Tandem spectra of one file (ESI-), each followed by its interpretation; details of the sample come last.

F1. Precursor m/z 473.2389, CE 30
tall: 59.0140 [C2H3O2-]
medium: 87.0087 [C3H3O3-] / 101.9120 / 123.0632 / 130.8494 / 173.8167
Interpretation: Tentative composition C23H37O10-. This ion alone may not settle the call. Confidence 0.68. The spectrum may be mixed. It comes off at 11.5 min.

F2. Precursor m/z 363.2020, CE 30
tall: 59.0139 [C2H3O2-] / 74.4967 / 91.6785 / 97.0661 [C6H9O-] / 113.0617 [C6H9O2-] / 142.6864
medium: 93.3073
Interpretation: Tentative composition C17H31O8-. Confidence 0.58. It comes off at 11.5 min.

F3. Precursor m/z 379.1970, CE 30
tall: 59.0137 [C2H3O2-] / 93.9264 / 97.0658 [C6H9O-] / 113.0607 [C6H9O2-] / 126.9871 / 271.0143
Interpretation: Tentative composition C17H31O9-. This scan alone may not settle the call. Confidence 0.87. It comes off at 11.5 min.

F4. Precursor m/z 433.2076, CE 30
tall: 59.0138 [C2H3O2-]
medium: 67.0723 / 87.0090 [C3H3O3-] / 97.0663 [C6H9O-] / 244.9774 / 274.7045 / 430.5139
Interpretation: The ion is C20H33O10-. This scan alone may not settle the call. Confidence 0.95. It comes off at 11.5 min.

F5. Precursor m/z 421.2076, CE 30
tall: 52.0730 / 56.2651 / 59.0139 [C2H3O2-] / 97.0659 [C6H9O-]
Interpretation: Tentative composition C19H33O10-. This scan alone may not settle the call. Confidence 0.88. It comes off at 11.5 min.

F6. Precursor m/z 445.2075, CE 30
tall: 59.0139 [C2H3O2-]
medium: 187.0960 / 214.0627 [C13H10O3-•] / 236.4173 / 363.4631
Interpretation: Tentative composition C21H33O10-. This scan alone may not settle the call. Confidence 0.79. The spectrum may be mixed. It comes off at 11.5 min.

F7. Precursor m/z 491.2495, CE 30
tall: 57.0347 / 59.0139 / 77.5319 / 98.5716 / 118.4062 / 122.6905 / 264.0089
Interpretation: Tentative composition C23H39O11-. This scan alone may not settle the call. The spectrum may be mixed. It comes off at 11.5 min.

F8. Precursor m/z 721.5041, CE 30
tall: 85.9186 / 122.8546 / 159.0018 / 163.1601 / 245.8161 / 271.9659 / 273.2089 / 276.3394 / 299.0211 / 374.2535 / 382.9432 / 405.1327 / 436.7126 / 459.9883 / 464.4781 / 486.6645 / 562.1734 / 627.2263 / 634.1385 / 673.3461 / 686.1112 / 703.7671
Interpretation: Tentative composition C45H69O7-. This scan alone may not settle the call. Much of the strong signal is not assigned to this ion. It comes off at 11.5 min.

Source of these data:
Sample origin: Caenorhabditis elegans
Mass spectrometer: Thermo Orbitrap ID-X Tribrid
Material: whole worms (day 1 adults)
Time: day 1 adult
Genotype: osm-8(dr170) mutant
Medium: NGM plates with OP50, 51 mM NaCl
Method: negative mode lipidomics, C18
Run details: sample source: C.Elegans tissue
Data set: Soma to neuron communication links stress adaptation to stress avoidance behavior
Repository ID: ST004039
